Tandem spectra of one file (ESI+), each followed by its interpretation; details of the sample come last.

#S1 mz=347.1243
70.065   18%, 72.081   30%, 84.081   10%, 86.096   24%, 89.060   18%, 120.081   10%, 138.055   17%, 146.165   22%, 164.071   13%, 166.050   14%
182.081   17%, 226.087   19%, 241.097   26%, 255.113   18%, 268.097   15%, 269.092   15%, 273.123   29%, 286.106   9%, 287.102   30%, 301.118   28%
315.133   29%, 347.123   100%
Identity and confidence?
Best ion formula, uncertain: C17H19N2O6+. (p = 0.53). Eluted at 2.9 min.
Assigned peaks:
70.065 C4H8N+
72.081 C4H10N+
84.081 C5H10N+
86.096 C5H12N+
89.060 C4H9O2+
120.081 C8H10N+
138.055 C7H8NO2+
164.071 C9H10NO2+ (C8H9NO4 lost)
166.050 C8H8NO3+ (C9H11NO3 lost)
182.081 C9H12NO3+ (C8H7NO3 lost)
226.087 C14H12NO2+ (C3H7NO4 lost)
241.097 C14H13N2O2+ (C3H6O4 lost)
255.113 C15H15N2O2+ (C2H4O4 lost)
268.097 C16H14NO3+ (CH5NO3 lost)
269.092 C15H13N2O3+ (C2H6O3 lost)
273.123 C15H17N2O3+ (C2H2O3 lost)
286.106 C16H16NO4+ (CH3NO2 lost)
287.102 C15H15N2O4+ (C2H4O2 lost)
301.118 C16H17N2O4+ (CH2O2 lost)
347.123 precursor

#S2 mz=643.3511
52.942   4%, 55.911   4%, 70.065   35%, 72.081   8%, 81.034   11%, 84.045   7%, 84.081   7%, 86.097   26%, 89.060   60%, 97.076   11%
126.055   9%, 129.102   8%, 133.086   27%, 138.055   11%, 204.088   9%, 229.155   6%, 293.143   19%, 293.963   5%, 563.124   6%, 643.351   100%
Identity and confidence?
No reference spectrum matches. No formula scored well. Small ions: 129.102 C6H13N2O+, 97.076 C5H9N2+, 89.060 C4H9O2+, 86.097 C5H12N+, 84.081 C5H10N+, 84.045 C4H6NO+, 81.034 C5H5O+, 72.081 C4H10N+, 70.065 C4H8N+. Eluted at 2.9 min.

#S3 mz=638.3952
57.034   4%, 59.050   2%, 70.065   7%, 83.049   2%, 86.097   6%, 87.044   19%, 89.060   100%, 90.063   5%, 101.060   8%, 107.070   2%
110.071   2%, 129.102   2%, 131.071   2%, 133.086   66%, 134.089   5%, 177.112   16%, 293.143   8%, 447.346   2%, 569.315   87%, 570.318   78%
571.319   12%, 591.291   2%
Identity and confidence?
Likely formula C27H56O15 ([M+NH4]+, ion C27H60NO15+). Class: Glycerolipids. (p = 0.83). Eluted at 3.0 min.
Assigned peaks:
57.034 C3H5O+
87.044 C4H7O2+
89.060 C4H9O2+
101.060 C5H9O2+
177.112 C8H17O4+
Possible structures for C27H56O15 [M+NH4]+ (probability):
OCCOCCOCCOCCOCCOCCOCC(O)COCCOCCOCCOCCOCCOCCO (in silico) (0.12)
COC(O)COCCOCCOCCOCCOCCOCCOCCOCCOCCOCCOCCOCCO (0.05)
OCCOCCOCCOCCOCCOCCOCCOCCOCCOCCOCCOCCOCC(O)CO (in silico) (0.03)
not listed (0.80)

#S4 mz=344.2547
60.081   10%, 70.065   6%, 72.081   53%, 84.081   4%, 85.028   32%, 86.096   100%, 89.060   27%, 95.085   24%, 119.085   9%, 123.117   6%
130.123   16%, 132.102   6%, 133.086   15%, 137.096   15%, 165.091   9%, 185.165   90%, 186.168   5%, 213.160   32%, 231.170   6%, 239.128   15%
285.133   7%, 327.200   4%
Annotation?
Tentatively Val-Leu-Ile, CCC(C)C(NC(=O)C(CC(C)C)NC(=O)C(N)C(C)C)C(=O)O or a related isomer (C17H33N3O4, [M+H]+). (p = 0.51). Eluted at 3.0 min.
Assigned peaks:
60.081 C3H10N+
70.065 C4H8N+
72.081 C4H10N+
85.028 C4H5O2+
86.096 C5H12N+
95.085 C7H11+
119.085 C9H11+
123.117 C9H15+
130.123 C7H16NO+
132.102 C6H14NO2+
137.096 C9H13O+
165.091 C10H13O2+ (C7H21N3O2 lost)
185.165 C10H21N2O+ (C7H13NO3 lost)
213.160 C11H21N2O2+ (C6H13NO2 lost)
231.170 C11H23N2O3+ (C6H11NO lost)
Possible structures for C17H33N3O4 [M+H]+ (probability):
Val-Ile-Ile, CCC(C)C(NC(=O)C(NC(=O)C(N)C(C)C)C(C)CC)C(=O)O (0.06)
Val-Ile-Leu, CCC(C)C(NC(=O)C(N)C(C)C)C(=O)NC(CC(C)C)C(=O)O (0.04)
Val-Leu-Ile, CCC(C)C(NC(=O)C(CC(C)C)NC(=O)C(N)C(C)C)C(=O)O (0.03)
not listed (0.87)

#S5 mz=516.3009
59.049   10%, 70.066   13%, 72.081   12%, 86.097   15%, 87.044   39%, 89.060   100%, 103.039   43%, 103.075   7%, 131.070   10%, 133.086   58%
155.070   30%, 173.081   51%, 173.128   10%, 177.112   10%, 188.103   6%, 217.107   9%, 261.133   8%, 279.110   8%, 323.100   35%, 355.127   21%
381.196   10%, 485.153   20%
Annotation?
Likely formula C22H42O12 ([M+NH4]+, ion C22H46NO12+). (p = 0.90). Eluted at 3.3 min.
Assigned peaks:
59.049 C3H7O+
87.044 C4H7O2+
89.060 C4H9O2+
103.039 C4H7O3+
103.075 C5H11O2+
131.070 C6H11O3+
155.070 C8H11O3+
173.081 C8H13O4+
177.112 C8H17O4+
217.107 C10H17O5+
261.133 C12H21O6+
Possible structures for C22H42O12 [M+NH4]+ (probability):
O=C(O)CCCCC(=O)OCCOCCOCCOCCOCCOCCOCCOCCO (0.49)
not listed (0.51)

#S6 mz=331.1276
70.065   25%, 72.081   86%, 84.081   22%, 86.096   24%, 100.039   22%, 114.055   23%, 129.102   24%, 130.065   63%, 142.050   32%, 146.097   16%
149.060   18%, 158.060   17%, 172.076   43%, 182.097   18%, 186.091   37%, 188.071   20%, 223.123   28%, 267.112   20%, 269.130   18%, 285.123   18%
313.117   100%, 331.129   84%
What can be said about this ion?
Best ion formula, uncertain: C17H19N2O5+. This spectrum alone may not be enough to confirm it. (p = 0.72). Eluted at 3.3 min.
Assigned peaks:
70.065 C4H8N+
72.081 C4H10N+
84.081 C5H10N+
86.096 C5H12N+
100.039 C4H6NO2+
114.055 C5H8NO2+
129.102 C6H13N2O+
130.065 C9H8N+
142.050 C6H8NO3+ (C11H11NO2 lost)
146.097 C10H12N+ (C7H7NO5 lost)
149.060 C9H9O2+ (C8H10N2O3 lost)
158.060 C10H8NO+ (C7H11NO4 lost)
172.076 C11H10NO+ (C6H9NO4 lost)
182.097 C13H12N+ (C4H7NO5 lost)
186.091 C12H12NO+ (C5H7NO4 lost)
188.071 C11H10NO2+ (C6H9NO3 lost)
223.123 C15H15N2+ (C2H4O5 lost)
267.112 C16H15N2O2+ (CH2O2 + H2O lost)
269.130 C16H17N2O2+ (CH2O3 lost)
285.123 C16H17N2O3+ (CH2O2 lost)
313.117 C17H17N2O4+ (H2O lost)
331.129 precursor

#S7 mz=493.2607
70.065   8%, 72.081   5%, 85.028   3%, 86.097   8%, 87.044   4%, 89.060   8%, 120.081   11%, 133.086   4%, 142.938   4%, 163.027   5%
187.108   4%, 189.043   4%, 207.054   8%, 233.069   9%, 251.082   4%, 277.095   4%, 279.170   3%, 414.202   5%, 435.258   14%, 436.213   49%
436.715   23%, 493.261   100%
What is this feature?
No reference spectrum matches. No formula scored well. Small ions: 120.081 C8H10N+, 89.060 C4H9O2+, 87.044 C4H7O2+, 86.097 C5H12N+, 85.028 C4H5O2+, 72.081 C4H10N+, 70.065 C4H8N+. Eluted at 3.4 min.

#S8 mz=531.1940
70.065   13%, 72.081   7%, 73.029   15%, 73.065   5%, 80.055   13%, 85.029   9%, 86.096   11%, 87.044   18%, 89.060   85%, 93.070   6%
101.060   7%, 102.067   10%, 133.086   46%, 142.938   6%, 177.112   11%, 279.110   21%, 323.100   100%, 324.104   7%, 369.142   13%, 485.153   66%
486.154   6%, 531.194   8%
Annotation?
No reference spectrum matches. No formula scored well. Losses from the precursor: C2H6O to 485.153, C6H10O5 to 369.142. Small ions: 101.060 C5H9O2+, 93.070 C7H9+, 89.060 C4H9O2+, 87.044 C4H7O2+, 86.096 C5H12N+, 85.029 C4H5O2+, 73.065 C4H9O+, 73.029 C3H5O2+, 72.081 C4H10N+, 70.065 C4H8N+. Eluted at 3.5 min.

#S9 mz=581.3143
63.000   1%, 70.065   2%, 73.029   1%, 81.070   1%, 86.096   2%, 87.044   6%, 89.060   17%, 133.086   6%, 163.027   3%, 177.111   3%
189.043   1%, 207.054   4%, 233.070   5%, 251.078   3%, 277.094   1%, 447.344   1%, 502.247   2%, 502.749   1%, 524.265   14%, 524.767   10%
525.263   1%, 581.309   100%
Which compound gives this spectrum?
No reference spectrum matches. No formula scored well. Small ions: 89.060 C4H9O2+, 87.044 C4H7O2+, 86.096 C5H12N+, 81.070 C6H9+, 73.029 C3H5O2+, 70.065 C4H8N+. Eluted at 3.6 min.

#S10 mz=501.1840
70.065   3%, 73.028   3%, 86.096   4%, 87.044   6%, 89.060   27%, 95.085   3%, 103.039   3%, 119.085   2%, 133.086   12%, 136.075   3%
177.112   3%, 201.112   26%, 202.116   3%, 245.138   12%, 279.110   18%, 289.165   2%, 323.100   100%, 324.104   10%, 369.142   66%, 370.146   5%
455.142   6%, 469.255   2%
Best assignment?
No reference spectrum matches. Tentative formulas, best first: C23H30N2NaO9+ (score 0.20, explains 93%). Losses from the precursor: C5H8O4 to 369.142. Small ions: 89.060 C4H9O2+, 87.044 C4H7O2+. Eluted at 3.7 min.

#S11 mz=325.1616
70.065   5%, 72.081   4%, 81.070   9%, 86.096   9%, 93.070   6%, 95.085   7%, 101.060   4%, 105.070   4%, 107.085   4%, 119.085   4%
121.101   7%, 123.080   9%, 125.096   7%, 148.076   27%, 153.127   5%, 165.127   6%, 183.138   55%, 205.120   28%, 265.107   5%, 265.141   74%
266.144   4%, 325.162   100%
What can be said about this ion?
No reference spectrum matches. No formula scored well. Losses from the precursor: C2H4O2 to 265.141. Small ions: 165.127 C11H17O+, 153.127 C10H17O+, 125.096 C8H13O+, 123.080 C8H11O+, 121.101 C9H13+, 119.085 C9H11+, 107.085 C8H11+, 105.070 C8H9+, 101.060 C5H9O2+, 95.085 C7H11+, 93.070 C7H9+, 86.096 C5H12N+, 81.070 C6H9+, 72.081 C4H10N+, 70.065 C4H8N+. Eluted at 3.7 min.

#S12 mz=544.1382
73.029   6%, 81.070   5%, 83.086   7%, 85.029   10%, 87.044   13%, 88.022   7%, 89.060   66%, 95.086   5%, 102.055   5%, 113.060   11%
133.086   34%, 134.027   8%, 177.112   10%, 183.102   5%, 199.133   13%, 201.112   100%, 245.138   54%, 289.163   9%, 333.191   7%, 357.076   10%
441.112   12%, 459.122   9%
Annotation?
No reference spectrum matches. No formula scored well. Small ions: 113.060 C6H9O2+, 95.086 C7H11+, 89.060 C4H9O2+, 87.044 C4H7O2+, 85.029 C4H5O2+, 83.086 C6H11+, 81.070 C6H9+, 73.029 C3H5O2+. Eluted at 3.8 min.

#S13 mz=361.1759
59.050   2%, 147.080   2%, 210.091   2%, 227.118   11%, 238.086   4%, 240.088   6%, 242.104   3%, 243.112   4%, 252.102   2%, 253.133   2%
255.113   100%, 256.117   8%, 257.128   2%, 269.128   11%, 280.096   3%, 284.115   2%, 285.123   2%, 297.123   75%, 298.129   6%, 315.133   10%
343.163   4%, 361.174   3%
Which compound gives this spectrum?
Best ion formula, uncertain: C19H25N2O5+. This scan alone may not settle the call. (p = 0.75). Eluted at 3.8 min.
Assigned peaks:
227.118 C14H15N2O+ (C5H10O4 lost)
255.113 C15H15N2O2+ (C4H10O3 lost)
269.128 C16H17N2O2+ (C3H8O3 lost)
297.123 C17H17N2O3+ (C2H8O2 lost)
315.133 C17H19N2O4+ (C2H6O lost)
361.174 precursor

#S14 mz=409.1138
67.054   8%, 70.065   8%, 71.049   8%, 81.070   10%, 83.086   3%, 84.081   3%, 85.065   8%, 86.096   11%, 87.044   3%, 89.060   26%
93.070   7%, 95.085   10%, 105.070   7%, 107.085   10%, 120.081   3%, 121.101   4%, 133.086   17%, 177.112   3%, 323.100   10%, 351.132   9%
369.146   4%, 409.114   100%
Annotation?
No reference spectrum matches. Tentative formulas, best first: C20H17N4O6+ (score 0.26, explains 86%). Small ions: 121.101 C9H13+, 120.081 C8H10N+, 107.085 C8H11+, 105.070 C8H9+, 95.085 C7H11+, 93.070 C7H9+, 89.060 C4H9O2+, 87.044 C4H7O2+, 86.096 C5H12N+, 85.065 C5H9O+, 84.081 C5H10N+, 83.086 C6H11+, 81.070 C6H9+, 71.049 C4H7O+, 70.065 C4H8N+, 67.054 C5H7+. Eluted at 3.9 min.

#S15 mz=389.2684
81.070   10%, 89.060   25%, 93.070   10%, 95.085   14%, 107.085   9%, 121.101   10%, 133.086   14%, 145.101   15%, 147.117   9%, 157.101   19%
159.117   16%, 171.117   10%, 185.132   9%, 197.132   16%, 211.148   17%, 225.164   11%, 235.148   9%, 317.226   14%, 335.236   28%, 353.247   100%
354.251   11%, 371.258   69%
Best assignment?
Likely CC(CCC(=O)O)C1CCC2C3C(O)C(O)C4CC(O)CCC4(C)C3CC(O)C12C or a close isomer (C24H40O6, [M+H-2H2O]+). Class: Steroids and steroid derivatives. (p = 0.83). Eluted at 4.0 min.
Assigned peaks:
81.070 C6H9+
93.070 C7H9+
95.085 C7H11+
107.085 C8H11+
121.101 C9H13+
145.101 C11H13+
147.117 C11H15+
157.101 C12H13+
159.117 C12H15+
171.117 C13H15+
185.132 C14H17+
197.132 C15H17+ (C9H20O4 lost)
211.148 C16H19+ (C8H18O4 lost)
225.164 C17H21+ (C7H16O4 lost)
317.226 C24H29+ (H8O4 lost)
335.236 C24H31O+ (3 H2O lost)
353.247 C24H33O2+ (2 H2O lost)
371.258 C24H35O3+ (H2O lost)
Possible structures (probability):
3beta,7alpha,12alpha-Trihydroxychol-5-en-24-oic Acid, CC(CCC(=O)O)C1CCC2C3C(O)C=C4CC(O)CCC4(C)C3CC(O)C12C as [M+H-H2O]+ (0.11)
CC(CCC(=O)O)C1CCC2C3C(O)C(O)C4CC(O)CCC4(C)C3CC(O)C12C as [M+H-2H2O]+ (0.05)
CC(CCC(=O)O)C1CCC2C3C(=O)C(O)C4CC(O)CCC4(C)C3CCC12C as [M+H-H2O]+ (0.04)
not listed (0.80)

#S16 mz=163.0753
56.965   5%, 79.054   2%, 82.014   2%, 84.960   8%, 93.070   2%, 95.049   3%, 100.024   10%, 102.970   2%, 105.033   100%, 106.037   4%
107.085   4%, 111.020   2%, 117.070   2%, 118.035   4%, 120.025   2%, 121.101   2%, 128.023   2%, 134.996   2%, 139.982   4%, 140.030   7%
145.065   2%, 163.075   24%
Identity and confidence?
Likely formula C10H10O2 ([M+H]+, ion C10H11O2+). (p = 0.74). Eluted at 4.1 min.
Assigned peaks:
105.033 C7H5O+ (C3H6O lost)
163.075 precursor
Possible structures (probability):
Benzoylacetone, CC(=O)CC(=O)c1ccccc1 as [M+H]+ (0.17)
Allyl benzoate, C=CCOC(=O)c1ccccc1 as [M+H]+ (0.05)
CC(C)C(=O)c1ccc(O)c(O)c1 as [M+H-H2O]+ (0.03)
not listed (0.75)

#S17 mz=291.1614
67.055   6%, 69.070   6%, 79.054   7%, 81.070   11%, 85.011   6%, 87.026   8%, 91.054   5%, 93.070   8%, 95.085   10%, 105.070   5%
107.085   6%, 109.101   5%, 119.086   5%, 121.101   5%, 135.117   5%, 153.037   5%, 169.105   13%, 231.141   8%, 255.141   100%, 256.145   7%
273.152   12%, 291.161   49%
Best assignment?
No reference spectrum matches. Tentative formulas, best first: C14H27O4S+ (score 0.81, explains 96%). The first would be C14H26O4S as [M+H]+. Under C14H27O4S+: assigned ions: 273.152 C14H25O3S+, 255.141 C14H23O2S+, 231.141 C12H23O2S+, 169.105 C10H17S+, 153.037 C8H9OS+, 135.117 C10H15+, 121.101 C9H13+, 119.086 C9H11+, 109.101 C8H13+, 107.085 C8H11+, 105.070 C8H9+, 95.085 C7H11+, 93.070 C7H9+, 91.054 C7H7+, 87.026 C4H7S+, 85.011 C4H5S+, 81.070 C6H9+, 79.054 C6H7+, 69.070 C5H9+, 67.055 C5H7+. Losses from the precursor: H2O to 273.152, 2 H2O to 255.141. Eluted at 4.1 min.

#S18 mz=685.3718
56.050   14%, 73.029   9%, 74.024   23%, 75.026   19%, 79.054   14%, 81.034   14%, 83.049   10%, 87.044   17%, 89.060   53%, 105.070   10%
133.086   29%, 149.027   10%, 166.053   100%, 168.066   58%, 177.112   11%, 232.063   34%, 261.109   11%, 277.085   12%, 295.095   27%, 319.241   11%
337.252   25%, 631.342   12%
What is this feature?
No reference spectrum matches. Tentative formulas, best first: C34H57N2O10S+ (score 0.26, explains 100%). Losses from the precursor: 3 H2O to 631.342. Small ions: 168.066 C8H10NO3+, 105.070 C8H9+, 89.060 C4H9O2+, 87.044 C4H7O2+, 83.049 C5H7O+, 81.034 C5H5O+, 79.054 C6H7+, 74.024 C2H4NO2+, 73.029 C3H5O2+, 56.050 C3H6N+. Eluted at 4.2 min.

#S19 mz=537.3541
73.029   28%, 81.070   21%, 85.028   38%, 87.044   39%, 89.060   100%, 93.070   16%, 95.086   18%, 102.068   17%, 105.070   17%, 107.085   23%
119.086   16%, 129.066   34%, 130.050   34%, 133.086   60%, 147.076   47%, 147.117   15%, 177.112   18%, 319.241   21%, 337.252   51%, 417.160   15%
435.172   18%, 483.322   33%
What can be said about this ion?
Likely Gln-CA, CC(CCC(=O)NC(CCC(N)=O)C(=O)O)C1CCC2C3C(O)CC4CC(O)CCC4(C)C3CC(O)C12C or a close isomer (C29H48N2O7, [M+H]+). (p = 0.82). Eluted at 4.3 min.
Assigned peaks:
73.029 C3H5O2+
81.070 C6H9+
85.028 C4H5O2+
87.044 C4H7O2+
93.070 C7H9+
95.086 C7H11+
105.070 C8H9+
107.085 C8H11+
119.086 C9H11+
129.066 C5H9N2O2+
130.050 C5H8NO3+
147.076 C5H11N2O3+
147.117 C11H15+
483.322 C29H43N2O4+ (3 H2O lost)

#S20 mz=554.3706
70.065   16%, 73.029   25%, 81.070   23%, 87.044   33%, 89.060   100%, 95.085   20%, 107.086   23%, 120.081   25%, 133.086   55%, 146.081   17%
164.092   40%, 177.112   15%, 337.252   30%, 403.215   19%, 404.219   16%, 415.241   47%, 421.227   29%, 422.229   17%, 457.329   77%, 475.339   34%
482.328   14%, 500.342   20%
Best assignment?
Likely formula C30H51NO8 ([M+H]+, ion C30H52NO8+). This scan alone may not settle the call. (p = 0.80). Eluted at 4.3 min.
Assigned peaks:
70.065 C4H8N+
73.029 C3H5O2+
81.070 C6H9+
87.044 C4H7O2+
95.085 C7H11+
107.086 C8H11+
120.081 C8H10N+
146.081 C6H12NO3+
164.092 C6H14NO4+
422.229 C23H34O7+•
482.328 C30H44NO4+ (H8O4 lost)
Possible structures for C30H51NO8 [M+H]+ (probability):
CC(CCC(=O)NC(CC(C)(O)CO)C(=O)O)C1CCC2C3C(O)CC4CC(O)CCC4(C)C3CC(O)C12C (in silico) (0.07)
CC(CCC(=O)NC(C(=O)O)C(O)C(C)(C)O)C1CCC2C3C(O)CC4CC(O)CCC4(C)C3CC(O)C12C (in silico) (0.05)
not listed (0.88)

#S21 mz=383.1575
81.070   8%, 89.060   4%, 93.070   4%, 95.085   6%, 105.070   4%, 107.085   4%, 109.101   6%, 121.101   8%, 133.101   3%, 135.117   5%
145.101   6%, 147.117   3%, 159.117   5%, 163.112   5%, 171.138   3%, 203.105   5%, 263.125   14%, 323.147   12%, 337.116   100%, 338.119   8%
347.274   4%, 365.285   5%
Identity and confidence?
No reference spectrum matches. Tentative formulas, best first: C19H24N2NaO5+ (score 0.12, explains 81%). Losses from the precursor: C2H6O to 337.116. Small ions: 163.112 C11H15O+, 145.101 C11H13+, 135.117 C10H15+, 121.101 C9H13+, 109.101 C8H13+, 95.085 C7H11+, 81.070 C6H9+. Eluted at 4.4 min.

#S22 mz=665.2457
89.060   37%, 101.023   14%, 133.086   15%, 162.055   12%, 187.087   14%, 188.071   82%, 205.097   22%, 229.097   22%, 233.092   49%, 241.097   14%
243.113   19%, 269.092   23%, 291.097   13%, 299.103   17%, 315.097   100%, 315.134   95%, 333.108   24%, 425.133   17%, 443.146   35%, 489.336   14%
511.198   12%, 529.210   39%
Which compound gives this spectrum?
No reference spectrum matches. No formula scored well. Small ions: 101.023 C4H5O3+, 89.060 C4H9O2+. Eluted at 4.5 min.

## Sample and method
Organism: Homo sapiens
MS platform: Q Exactive
Study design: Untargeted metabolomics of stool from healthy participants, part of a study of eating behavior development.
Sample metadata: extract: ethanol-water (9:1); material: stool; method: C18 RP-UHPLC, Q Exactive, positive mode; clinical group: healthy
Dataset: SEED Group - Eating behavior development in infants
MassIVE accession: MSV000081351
